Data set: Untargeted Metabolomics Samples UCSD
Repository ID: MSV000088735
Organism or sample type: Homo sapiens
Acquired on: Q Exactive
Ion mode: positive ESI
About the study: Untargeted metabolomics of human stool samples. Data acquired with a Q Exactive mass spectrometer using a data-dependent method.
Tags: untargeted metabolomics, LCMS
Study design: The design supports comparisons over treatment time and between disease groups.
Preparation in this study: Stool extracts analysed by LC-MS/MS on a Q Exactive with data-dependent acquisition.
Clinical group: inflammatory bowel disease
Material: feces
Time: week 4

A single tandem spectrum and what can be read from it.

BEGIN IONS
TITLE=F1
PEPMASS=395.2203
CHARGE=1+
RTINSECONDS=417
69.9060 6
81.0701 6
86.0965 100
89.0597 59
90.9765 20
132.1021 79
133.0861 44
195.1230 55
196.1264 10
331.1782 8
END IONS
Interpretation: By mass alone: 133.0861 C6H13O3+, 132.1021 C6H14NO2+, 89.0597 C4H9O2+, 86.0965 C5H12N+, 81.0701 C6H9+. Commonly read as 133.0861 (polyethylene glycol unit), 89.0597 (polyethylene glycol unit), 86.0965 (leucine or isoleucine immonium), though other structures fit.
